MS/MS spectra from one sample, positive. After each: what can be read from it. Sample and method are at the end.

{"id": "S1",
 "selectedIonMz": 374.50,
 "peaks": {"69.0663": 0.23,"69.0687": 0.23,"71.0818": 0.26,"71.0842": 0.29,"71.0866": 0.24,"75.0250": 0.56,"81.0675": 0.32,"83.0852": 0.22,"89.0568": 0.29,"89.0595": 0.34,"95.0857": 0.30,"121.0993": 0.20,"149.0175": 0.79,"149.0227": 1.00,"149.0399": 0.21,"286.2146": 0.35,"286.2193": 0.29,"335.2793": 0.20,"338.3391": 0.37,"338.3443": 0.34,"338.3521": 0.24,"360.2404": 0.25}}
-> By mass alone: 95.0857 C7H11+, 89.0595 C4H9O2+, 83.0852 C6H11+. Elutes at 730 s.

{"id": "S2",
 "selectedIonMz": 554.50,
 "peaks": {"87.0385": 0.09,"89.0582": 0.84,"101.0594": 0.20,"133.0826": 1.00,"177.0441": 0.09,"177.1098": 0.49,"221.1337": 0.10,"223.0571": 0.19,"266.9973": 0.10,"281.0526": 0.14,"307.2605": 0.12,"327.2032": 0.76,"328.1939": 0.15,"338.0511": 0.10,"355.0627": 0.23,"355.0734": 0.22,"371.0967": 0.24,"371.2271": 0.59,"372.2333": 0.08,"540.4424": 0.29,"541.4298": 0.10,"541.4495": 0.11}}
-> By mass alone: 101.0594 C5H9O2+. Elutes at 731 s.

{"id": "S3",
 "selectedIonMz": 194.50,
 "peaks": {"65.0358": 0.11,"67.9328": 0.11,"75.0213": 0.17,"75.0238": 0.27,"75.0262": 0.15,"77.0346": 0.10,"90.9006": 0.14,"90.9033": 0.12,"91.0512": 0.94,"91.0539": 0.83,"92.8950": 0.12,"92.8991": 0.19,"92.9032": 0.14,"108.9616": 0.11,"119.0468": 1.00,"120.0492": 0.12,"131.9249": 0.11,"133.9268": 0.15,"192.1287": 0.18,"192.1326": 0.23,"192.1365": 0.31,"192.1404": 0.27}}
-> No annotation. Elutes at 730 s.

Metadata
Study organism: Water
Method: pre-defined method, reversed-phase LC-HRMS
Material: drinking water passive sampler extract
Keywords: Network
